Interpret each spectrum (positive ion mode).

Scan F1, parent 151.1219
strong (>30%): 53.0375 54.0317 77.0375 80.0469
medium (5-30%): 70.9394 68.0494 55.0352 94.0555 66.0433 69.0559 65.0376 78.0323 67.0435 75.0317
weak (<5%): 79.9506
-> C9H15N2+; most likely C9H14N2 as [M+H]+. No structure assigned. Retention 0.8 min.
Peak assignments: 53.0375 C4H5+ (C5H10N2 lost) | 65.0376 C5H5+ (C4H10N2 lost) | 68.0494 C4H6N+ (C5H9N lost) | 77.0375 C6H5+ (C3H10N2 lost) | 78.0323 C5H4N+ (C4H11N lost)
Structure candidates for C9H14N2 [M+H]+, most likely first: 4-methyl-2-prop-2-enyl-2,3-dihydropyridin-6-amine, C=CCC1CC(C)=CC(N)=N1 12% | CC1=CC(N)=NC2CCCC12 8% | N#CCCCCN1C=CCC1 (in silico) 4% | something else 76%

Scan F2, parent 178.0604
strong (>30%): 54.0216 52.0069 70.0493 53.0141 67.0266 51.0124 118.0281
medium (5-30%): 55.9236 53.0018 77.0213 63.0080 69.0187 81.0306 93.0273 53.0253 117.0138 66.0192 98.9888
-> Tentative composition C8H8N3O2+. Retention 0.8 min.
Peak assignments: 53.0018 C3HO+ (C5H7N3O lost) | 53.0141 C2HN2+ (C6H7NO2 lost) | 118.0281 C7H4NO+ (CH4N2O lost)

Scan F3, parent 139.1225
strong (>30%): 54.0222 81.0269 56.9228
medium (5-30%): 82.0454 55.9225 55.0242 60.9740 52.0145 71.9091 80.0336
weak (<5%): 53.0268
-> Tentative composition C8H15N2+. Some main peaks are unassigned, so the spectrum may be mixed. Retention 0.8 min.

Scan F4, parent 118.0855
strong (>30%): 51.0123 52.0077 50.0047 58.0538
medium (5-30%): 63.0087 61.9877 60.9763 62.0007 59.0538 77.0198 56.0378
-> The ion is C5H12NO2+. A better scan would help confirm this. Some main peaks are unassigned, so the spectrum may be mixed. Retention 0.8 min.

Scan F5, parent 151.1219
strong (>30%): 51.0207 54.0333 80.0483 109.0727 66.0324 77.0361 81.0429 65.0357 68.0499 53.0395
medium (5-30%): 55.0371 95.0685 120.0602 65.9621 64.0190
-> Tentative composition C9H15N2+. Retention 0.7 min.
Peak assignments: 53.0395 C4H5+ (C5H10N2 lost) | 54.0333 C3H4N+ (C6H11N lost) | 64.0190 C4H2N+ (C5H13N lost) | 66.0324 C4H4N+ (C5H11N lost) | 68.0499 C4H6N+ (C5H9N lost) | 80.0483 C5H6N+ (C4H9N lost) | 81.0429 C4H5N2+ (C5H10 lost)
Structure candidates for C9H14N2 [M+H]+, most likely first: 4-methyl-2-prop-2-enyl-2,3-dihydropyridin-6-amine, C=CCC1CC(C)=CC(N)=N1 14% | something else 86%

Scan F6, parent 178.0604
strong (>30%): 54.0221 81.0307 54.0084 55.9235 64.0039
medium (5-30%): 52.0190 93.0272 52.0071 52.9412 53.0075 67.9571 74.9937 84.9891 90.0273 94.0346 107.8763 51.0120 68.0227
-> Tentative composition C8H8N3O2+. A better scan would help confirm this. Retention 0.8 min.
Peak assignments: 52.0190 C3H2N+ (C5H6N2O2 lost)

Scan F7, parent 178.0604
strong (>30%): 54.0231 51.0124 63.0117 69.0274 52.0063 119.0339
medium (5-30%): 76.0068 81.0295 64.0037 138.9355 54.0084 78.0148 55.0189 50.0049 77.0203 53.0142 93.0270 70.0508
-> Tentative composition C8H8N3O2+. A better scan would help confirm this. Some main peaks are unassigned, so the spectrum may be mixed. Retention 0.8 min.

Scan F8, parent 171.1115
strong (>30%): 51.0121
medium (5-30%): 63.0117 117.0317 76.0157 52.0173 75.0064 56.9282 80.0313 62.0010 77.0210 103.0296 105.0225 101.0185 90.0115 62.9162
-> Tentative composition C8H15N2O2+. A better scan would help confirm this. Some main peaks are unassigned, so the spectrum may be mixed. Retention 0.8 min.

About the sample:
Sample origin: Antarctic bacteria
MS platform: Agilent QTOF
Run details: treatment: lipopolysaccharide (LPS); medium: YES
Study: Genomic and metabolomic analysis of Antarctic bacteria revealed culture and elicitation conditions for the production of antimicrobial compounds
Keywords: Metabolome, Antarctic, Bacteria
